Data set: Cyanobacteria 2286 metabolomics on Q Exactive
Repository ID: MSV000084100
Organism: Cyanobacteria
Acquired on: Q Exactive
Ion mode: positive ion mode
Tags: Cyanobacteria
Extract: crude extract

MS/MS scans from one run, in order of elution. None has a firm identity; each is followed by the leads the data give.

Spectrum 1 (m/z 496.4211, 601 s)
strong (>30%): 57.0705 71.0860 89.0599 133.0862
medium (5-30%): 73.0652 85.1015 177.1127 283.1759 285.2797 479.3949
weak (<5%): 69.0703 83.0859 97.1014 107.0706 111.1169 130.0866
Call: [M+NH4]+ of C26H54O7; a weak lead is 3,6,9,12,15,18-Hexaoxadotriacontan-1-ol, CCCCCCCCCCCCCCOCCOCCOCCOCCOCCOCCO or something close to it.
Annotated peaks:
- 479.3949 C26H55O7+ (loss of NH3)
- 283.1759 C12H27O7+
- 85.1015 C6H13+
- 83.0859 C6H11+
- 73.0652 C4H9O+
- 71.0860 C5H11+
- 57.0705 C4H9+
Chance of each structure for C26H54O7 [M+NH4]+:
- 3,6,9,12,15,18-Hexaoxadotriacontan-1-ol, CCCCCCCCCCCCCCOCCOCCOCCOCCOCCOCCO: 58%
- other: 42%

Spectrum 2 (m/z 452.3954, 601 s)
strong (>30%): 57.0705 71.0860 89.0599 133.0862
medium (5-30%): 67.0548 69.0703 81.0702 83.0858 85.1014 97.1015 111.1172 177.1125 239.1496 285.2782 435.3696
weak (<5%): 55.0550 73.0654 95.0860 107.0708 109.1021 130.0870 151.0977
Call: [M+NH4]+ of C24H50O6; a weak lead is CCCCCCCCCCCCCCOCCOCCOCCOCCOCCO or something close to it. Class: Organooxygen compounds.
Annotated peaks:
- 435.3696 C24H51O6+ (loss of NH3)
- 239.1496 C10H23O6+
- 151.0977 C6H15O4+
- 111.1172 C8H15+
- 109.1021 C8H13+
- 97.1015 C7H13+
- 95.0860 C7H11+
- 85.1014 C6H13+
- 83.0858 C6H11+
- 81.0702 C6H9+
- 73.0654 C4H9O+
- 71.0860 C5H11+
- 69.0703 C5H9+
- 67.0548 C5H7+
- 57.0705 C4H9+
- 55.0550 C4H7+
Chance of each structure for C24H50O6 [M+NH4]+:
- CCCCCCCCCCCCCCOCCOCCOCCOCCOCCO: 54%
- other: 46%

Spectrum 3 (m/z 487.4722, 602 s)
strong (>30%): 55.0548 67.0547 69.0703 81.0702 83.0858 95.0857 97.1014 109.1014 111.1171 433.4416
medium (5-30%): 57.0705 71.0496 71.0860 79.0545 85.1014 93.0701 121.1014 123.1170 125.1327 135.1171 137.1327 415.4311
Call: [M+H]+ of C30H62O4; a weak lead is triacontane-1,3,27,29-tetrol, CC(O)CC(O)CCCCCCCCCCCCCCCCCCCCCCCC(O)CCO or something close to it.
Annotated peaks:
- 433.4416 C30H57O+ (loss of 3 H2O)
- 415.4311 C30H55+ (loss of H8O4)
- 137.1327 C10H17+
- 135.1171 C10H15+
- 125.1327 C9H17+
- 123.1170 C9H15+
- 121.1014 C9H13+
- 111.1171 C8H15+
- 109.1014 C8H13+
- 97.1014 C7H13+
- 95.0857 C7H11+
- 93.0701 C7H9+
- 85.1014 C6H13+
- 83.0858 C6H11+
- 81.0702 C6H9+
- 79.0545 C6H7+
- 71.0860 C5H11+
- 71.0496 C4H7O+
- 69.0703 C5H9+
- 67.0547 C5H7+
- 57.0705 C4H9+
- 55.0548 C4H7+
Chance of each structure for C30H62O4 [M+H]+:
- triacontane-1,3,27,29-tetrol, CC(O)CC(O)CCCCCCCCCCCCCCCCCCCCCCCC(O)CCO: 26%
- other: 74%

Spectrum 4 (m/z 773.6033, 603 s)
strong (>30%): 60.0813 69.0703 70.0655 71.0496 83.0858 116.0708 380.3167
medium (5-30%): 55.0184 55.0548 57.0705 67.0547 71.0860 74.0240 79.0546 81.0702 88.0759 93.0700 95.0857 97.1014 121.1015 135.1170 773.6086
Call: By mass alone: 135.1170 C10H15+, 121.1015 C9H13+, 116.0708 C5H10NO2+, 97.1014 C7H13+, 95.0857 C7H11+, 93.0700 C7H9+, 88.0759 C4H10NO+, 83.0858 C6H11+, 81.0702 C6H9+, 79.0546 C6H7+, 74.0240 C2H4NO2+, 71.0860 C5H11+, 71.0496 C4H7O+, 70.0655 C4H8N+, 69.0703 C5H9+, 67.0547 C5H7+, 60.0813 C3H10N+, 57.0705 C4H9+, 55.0548 C4H7+, 55.0184 C3H3O+. Commonly read as 70.0655 (proline immonium), though other structures fit. No confident formula. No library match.

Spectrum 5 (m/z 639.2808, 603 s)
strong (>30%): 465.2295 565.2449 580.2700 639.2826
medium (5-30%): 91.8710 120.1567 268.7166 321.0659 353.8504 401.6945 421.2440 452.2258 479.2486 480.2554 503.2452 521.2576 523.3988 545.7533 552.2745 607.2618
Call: Ion formula probably C36H39N4O7+.
Annotated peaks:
- 639.2826 C36H39N4O7+ (precursor)
- 565.2449 C33H33N4O5+ (loss of C3H6O2)
- 480.2554 C32H34NO3+

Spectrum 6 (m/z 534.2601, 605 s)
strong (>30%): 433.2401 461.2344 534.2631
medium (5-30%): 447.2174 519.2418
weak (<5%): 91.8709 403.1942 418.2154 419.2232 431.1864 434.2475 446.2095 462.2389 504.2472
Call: Formula candidates: C30H36N3O6+ (78% of fragment height). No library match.

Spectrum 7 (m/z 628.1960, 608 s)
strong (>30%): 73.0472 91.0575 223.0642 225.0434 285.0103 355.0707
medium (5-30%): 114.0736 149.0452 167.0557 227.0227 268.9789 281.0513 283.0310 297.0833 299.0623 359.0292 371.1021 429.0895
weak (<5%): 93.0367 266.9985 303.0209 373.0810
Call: Reads as siloxane background ion.

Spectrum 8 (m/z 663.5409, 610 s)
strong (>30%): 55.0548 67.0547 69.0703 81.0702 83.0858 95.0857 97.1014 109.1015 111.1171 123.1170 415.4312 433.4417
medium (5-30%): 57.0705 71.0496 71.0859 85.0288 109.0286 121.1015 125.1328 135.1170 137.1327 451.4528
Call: Ion formula probably C37H75O9+.
Annotated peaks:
- 451.4528 C30H59O2+
- 137.1327 C10H17+
- 135.1170 C10H15+
- 125.1328 C9H17+
- 123.1170 C9H15+
- 121.1015 C9H13+
- 111.1171 C8H15+
- 109.1015 C8H13+
- 109.0286 C6H5O2+
- 97.1014 C7H13+
- 95.0857 C7H11+
- 85.0288 C4H5O2+
- 83.0858 C6H11+
- 81.0702 C6H9+
- 71.0859 C5H11+
- 71.0496 C4H7O+
- 69.0703 C5H9+
- 67.0547 C5H7+
- 57.0705 C4H9+
- 55.0548 C4H7+

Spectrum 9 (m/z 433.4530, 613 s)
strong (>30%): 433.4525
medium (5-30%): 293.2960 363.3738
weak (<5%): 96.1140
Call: Likely formula C29H57N2 ([M]+, ion C29H57N2+).
Annotated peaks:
- 433.4525 C29H57N2+ (precursor)
- 363.3738 C24H47N2+ (loss of C5H10)
- 293.2960 C19H37N2+
Chance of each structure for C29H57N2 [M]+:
- 1-decyl-3-pentyl-2-undecylimidazol-3-ium, CCCCCCCCCCCc1n(CCCCCCCCCC)cc[n+]1CCCCC: 13%
- other: 87%

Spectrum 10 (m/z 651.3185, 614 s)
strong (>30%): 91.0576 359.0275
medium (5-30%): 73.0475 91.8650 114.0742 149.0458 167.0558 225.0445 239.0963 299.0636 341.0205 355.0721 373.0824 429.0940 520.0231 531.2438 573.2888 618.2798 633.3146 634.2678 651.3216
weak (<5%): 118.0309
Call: Reads as siloxane background ion.

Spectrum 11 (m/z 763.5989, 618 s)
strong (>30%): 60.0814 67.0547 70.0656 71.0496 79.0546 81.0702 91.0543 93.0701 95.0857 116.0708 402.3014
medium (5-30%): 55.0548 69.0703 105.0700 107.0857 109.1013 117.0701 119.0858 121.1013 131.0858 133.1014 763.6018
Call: By mass alone: 133.1014 C10H13+, 131.0858 C10H11+, 121.1013 C9H13+, 119.0858 C9H11+, 117.0701 C9H9+, 116.0708 C5H10NO2+, 109.1013 C8H13+, 107.0857 C8H11+, 105.0700 C8H9+, 95.0857 C7H11+, 93.0701 C7H9+, 91.0543 C7H7+, 81.0702 C6H9+, 79.0546 C6H7+, 71.0496 C4H7O+, 70.0656 C4H8N+, 69.0703 C5H9+, 67.0547 C5H7+, 60.0814 C3H10N+, 55.0548 C4H7+. Commonly read as 91.0543 (benzyl or tropylium), 70.0656 (proline immonium), though other structures fit. No confident formula. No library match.

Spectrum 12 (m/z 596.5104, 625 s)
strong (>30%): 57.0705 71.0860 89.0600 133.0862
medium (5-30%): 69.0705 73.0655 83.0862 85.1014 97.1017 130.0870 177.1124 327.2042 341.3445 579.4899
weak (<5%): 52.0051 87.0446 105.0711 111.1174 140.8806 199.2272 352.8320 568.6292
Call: [M+NH4]+ of C32H66O8; a weak lead is CCCCCCCCCCCCCCCCCCOCCOCCOCCOCCOCCOCCOCCO or something close to it.
Annotated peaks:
- 111.1174 C8H15+
- 105.0711 C8H9+
- 97.1017 C7H13+
- 87.0446 C4H7O2+
- 85.1014 C6H13+
- 83.0862 C6H11+
- 73.0655 C4H9O+
- 71.0860 C5H11+
- 69.0705 C5H9+
- 57.0705 C4H9+
Chance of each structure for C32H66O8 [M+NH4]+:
- CCCCCCCCCCCCCCCCCCOCCOCCOCCOCCOCCOCCOCCO: 50%
- other: 50%

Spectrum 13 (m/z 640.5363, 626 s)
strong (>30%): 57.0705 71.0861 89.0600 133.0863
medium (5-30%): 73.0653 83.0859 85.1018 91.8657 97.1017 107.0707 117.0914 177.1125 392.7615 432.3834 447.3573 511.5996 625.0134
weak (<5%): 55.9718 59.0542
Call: [M+NH4]+ of C34H70O9; a weak lead is CCCCCCCCCCCCCCCCCCOCCOCCOCCOCCOCCOCCOCCOCCO or something close to it.
Annotated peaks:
- 117.0914 C6H13O2+
- 107.0707 C4H11O3+
- 97.1017 C7H13+
- 85.1018 C6H13+
- 83.0859 C6H11+
- 73.0653 C4H9O+
- 71.0861 C5H11+
- 57.0705 C4H9+
Chance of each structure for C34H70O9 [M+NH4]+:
- CCCCCCCCCCCCCCCCCCOCCOCCOCCOCCOCCOCCOCCOCCO: 61%
- other: 39%

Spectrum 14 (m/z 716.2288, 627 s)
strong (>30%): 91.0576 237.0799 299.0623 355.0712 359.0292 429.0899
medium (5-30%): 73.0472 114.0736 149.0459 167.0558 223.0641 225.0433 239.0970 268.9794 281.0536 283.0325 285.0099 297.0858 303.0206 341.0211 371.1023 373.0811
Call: Reads as siloxane background ion.

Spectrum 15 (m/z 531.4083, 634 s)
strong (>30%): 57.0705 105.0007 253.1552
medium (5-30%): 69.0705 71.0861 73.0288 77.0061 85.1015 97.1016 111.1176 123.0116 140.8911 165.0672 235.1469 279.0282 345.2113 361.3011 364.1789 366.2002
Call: [M+H]+ of C30H58O5S; probably CCCCCCCCCCCCOC(=O)CCSCCC(=O)OCCCCCCC(O)CCCCC or a near isomer.
Annotated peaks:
- 345.2113 C18H33O4S+
- 123.0116 C3H7O3S+
- 111.1176 C8H15+
- 105.0007 C3H5O2S+
- 97.1016 C7H13+
- 85.1015 C6H13+
- 77.0061 C2H5OS+
- 73.0288 C3H5O2+
- 71.0861 C5H11+
- 69.0705 C5H9+
- 57.0705 C4H9+
Chance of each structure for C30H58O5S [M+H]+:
- Didodecyl 3,3'-sulphinylbispropionate, CCCCCCCCCCCCOC(=O)CC[S+]([O-])CCC(=O)OCCCCCCCCCCCC: 30%
- CCCCCCCCCCCCOC(=O)CCSCCC(=O)OCCCCCCC(O)CCCCC: 5%
- CCCCCCCCCCCCOC(=O)CCSCC(O)C(=O)OCCCCCCCCCCCC: 4%
- CC(C)CCCCCCCCCOC(=O)CC[S+]([O-])CCC(=O)OCCCCCCCCCC(C)C (in silico): 3%
- CCCCCCCCCCCCOC(=O)CCSCCC(=O)OCCCCCCCCCCCCO (in silico): 3%
- other: 55%

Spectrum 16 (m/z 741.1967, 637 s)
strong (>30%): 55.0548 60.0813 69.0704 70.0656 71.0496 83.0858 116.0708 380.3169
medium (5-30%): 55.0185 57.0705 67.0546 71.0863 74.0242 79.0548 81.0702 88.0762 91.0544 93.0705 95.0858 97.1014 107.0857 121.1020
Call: By mass alone: 121.1020 C9H13+, 116.0708 C5H10NO2+, 107.0857 C8H11+, 97.1014 C7H13+, 95.0858 C7H11+, 93.0705 C7H9+, 91.0544 C7H7+, 88.0762 C4H10NO+, 83.0858 C6H11+, 81.0702 C6H9+, 79.0548 C6H7+, 74.0242 C2H4NO2+, 71.0863 C5H11+, 71.0496 C4H7O+, 70.0656 C4H8N+, 69.0704 C5H9+, 67.0546 C5H7+, 60.0813 C3H10N+, 57.0705 C4H9+, 55.0548 C4H7+, 55.0185 C3H3O+. Commonly read as 70.0656 (proline immonium), though other structures fit. No confident formula. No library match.

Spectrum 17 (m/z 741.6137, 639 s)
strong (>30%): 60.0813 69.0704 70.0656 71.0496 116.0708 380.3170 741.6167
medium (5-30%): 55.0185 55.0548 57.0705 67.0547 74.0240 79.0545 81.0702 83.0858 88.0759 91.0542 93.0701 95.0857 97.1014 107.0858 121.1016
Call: By mass alone: 121.1016 C9H13+, 116.0708 C5H10NO2+, 107.0858 C8H11+, 97.1014 C7H13+, 95.0857 C7H11+, 93.0701 C7H9+, 91.0542 C7H7+, 88.0759 C4H10NO+, 83.0858 C6H11+, 81.0702 C6H9+, 79.0545 C6H7+, 74.0240 C2H4NO2+, 71.0496 C4H7O+, 70.0656 C4H8N+, 69.0704 C5H9+, 67.0547 C5H7+, 60.0813 C3H10N+, 57.0705 C4H9+, 55.0548 C4H7+, 55.0185 C3H3O+. Commonly read as 70.0656 (proline immonium), though other structures fit. Formula candidates: C46H81N2O5+ (100% of fragment height). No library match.

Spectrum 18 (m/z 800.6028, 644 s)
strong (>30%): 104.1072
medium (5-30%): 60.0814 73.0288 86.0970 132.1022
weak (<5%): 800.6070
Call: Ion formula probably C48H82NO8+.
Annotated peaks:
- 800.6070 C48H82NO8+ (precursor)
- 132.1022 C6H14NO2+
- 104.1072 C5H14NO+
- 86.0970 C5H12N+
- 73.0288 C3H5O2+
- 60.0814 C3H10N+

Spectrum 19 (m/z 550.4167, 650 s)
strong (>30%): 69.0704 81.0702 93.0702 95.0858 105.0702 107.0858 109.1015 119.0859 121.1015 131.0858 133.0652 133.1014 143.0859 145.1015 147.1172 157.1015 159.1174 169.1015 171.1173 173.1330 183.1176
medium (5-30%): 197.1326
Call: By mass alone: 173.1330 C13H17+, 171.1173 C13H15+, 169.1015 C13H13+, 159.1174 C12H15+, 157.1015 C12H13+, 147.1172 C11H15+, 145.1015 C11H13+, 143.0859 C11H11+, 133.1014 C10H13+, 131.0858 C10H11+, 121.1015 C9H13+, 119.0859 C9H11+, 109.1015 C8H13+, 107.0858 C8H11+, 105.0702 C8H9+, 95.0858 C7H11+, 93.0702 C7H9+, 81.0702 C6H9+, 69.0704 C5H9+. No confident formula. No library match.

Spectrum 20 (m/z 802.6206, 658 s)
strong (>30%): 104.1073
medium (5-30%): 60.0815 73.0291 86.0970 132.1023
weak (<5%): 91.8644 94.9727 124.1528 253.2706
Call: Likely formula C48H83NO8 ([M+H]+, ion C48H84NO8+).
Annotated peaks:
- 132.1023 C6H14NO2+
- 104.1073 C5H14NO+
- 86.0970 C5H12N+
- 73.0291 C3H5O2+
- 60.0815 C3H10N+

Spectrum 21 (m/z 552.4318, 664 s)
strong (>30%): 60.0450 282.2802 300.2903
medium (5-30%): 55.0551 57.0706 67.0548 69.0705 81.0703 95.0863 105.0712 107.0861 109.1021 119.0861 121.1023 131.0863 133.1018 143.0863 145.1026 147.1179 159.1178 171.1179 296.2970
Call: By mass alone: 171.1179 C13H15+, 159.1178 C12H15+, 147.1179 C11H15+, 143.0863 C11H11+, 133.1018 C10H13+, 131.0863 C10H11+, 121.1023 C9H13+, 119.0861 C9H11+, 109.1021 C8H13+, 107.0861 C8H11+, 95.0863 C7H11+, 81.0703 C6H9+, 69.0705 C5H9+, 67.0548 C5H7+, 60.0450 C2H6NO+, 57.0706 C4H9+, 55.0551 C4H7+. No confident formula. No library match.

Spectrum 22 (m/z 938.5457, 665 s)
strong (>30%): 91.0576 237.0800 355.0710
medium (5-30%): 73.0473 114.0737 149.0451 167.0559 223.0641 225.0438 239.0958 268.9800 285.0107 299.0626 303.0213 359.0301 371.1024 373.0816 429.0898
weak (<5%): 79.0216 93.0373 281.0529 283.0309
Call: Reads as siloxane background ion.
